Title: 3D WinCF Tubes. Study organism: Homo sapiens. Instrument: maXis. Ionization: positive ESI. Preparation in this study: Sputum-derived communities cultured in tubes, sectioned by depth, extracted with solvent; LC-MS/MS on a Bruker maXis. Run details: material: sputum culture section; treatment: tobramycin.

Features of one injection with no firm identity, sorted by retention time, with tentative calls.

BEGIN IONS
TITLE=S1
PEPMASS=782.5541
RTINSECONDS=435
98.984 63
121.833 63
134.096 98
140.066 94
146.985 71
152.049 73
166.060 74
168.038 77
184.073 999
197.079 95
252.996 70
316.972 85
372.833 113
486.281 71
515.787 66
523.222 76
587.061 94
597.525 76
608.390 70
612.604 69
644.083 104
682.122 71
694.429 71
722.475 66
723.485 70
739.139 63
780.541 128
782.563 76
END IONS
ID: Ion formula probably C43H78N2O8P+.

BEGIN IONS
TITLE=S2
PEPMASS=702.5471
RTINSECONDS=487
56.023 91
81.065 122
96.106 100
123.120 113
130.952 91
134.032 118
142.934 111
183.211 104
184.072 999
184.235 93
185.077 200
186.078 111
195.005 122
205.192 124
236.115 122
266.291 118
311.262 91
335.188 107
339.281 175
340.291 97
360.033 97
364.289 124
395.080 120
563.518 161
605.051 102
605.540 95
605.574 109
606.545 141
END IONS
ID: Ion formula probably C39H77NO7P+.
Fragment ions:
- 606.545 = C38H72NO4+ (CH5O3P lost)
- 195.005 = C5H8O6P+
- 183.211 = C13H27+
- 130.952 = C3O4P+

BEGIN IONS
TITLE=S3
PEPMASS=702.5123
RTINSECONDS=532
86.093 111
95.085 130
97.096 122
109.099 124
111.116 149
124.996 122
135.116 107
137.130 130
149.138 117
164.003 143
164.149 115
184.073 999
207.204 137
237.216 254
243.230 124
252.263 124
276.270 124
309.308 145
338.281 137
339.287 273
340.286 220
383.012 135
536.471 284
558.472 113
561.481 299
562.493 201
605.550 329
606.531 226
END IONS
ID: Ion formula probably C38H73NO8P+. A better scan would help confirm this.
Fragment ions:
- 562.493 = C32H69NO4P+
- 340.286 = C20H38NO3+
- 339.287 = C21H39O3+
- 276.270 = C19H34N+
- 243.230 = C15H31O2+
- 135.116 = C10H15+
- 111.116 = C8H15+
- 95.085 = C7H11+

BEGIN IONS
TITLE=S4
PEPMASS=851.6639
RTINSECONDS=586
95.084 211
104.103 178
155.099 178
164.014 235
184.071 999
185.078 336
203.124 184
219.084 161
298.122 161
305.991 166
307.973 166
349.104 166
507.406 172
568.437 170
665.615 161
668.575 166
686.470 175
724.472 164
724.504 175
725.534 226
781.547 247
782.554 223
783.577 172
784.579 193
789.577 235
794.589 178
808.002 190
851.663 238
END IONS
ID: Ion formula probably C49H92N2O7P+.

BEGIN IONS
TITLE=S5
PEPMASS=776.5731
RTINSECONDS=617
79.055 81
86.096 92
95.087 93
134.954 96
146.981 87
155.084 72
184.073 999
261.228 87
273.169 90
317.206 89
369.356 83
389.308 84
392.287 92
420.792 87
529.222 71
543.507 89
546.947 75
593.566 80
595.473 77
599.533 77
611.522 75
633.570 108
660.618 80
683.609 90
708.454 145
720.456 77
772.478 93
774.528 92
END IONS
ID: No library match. No formula scored well. Small ions: 86.096 C5H12N+, 79.055 C6H7+.

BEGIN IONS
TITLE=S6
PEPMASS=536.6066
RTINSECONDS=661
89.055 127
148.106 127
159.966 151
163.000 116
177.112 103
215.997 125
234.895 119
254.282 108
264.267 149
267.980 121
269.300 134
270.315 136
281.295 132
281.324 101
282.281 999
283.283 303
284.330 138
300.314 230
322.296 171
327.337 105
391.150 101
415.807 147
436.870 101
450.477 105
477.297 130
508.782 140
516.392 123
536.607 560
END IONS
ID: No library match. No formula scored well. Small ions: 148.106 C5H14N3O2+.
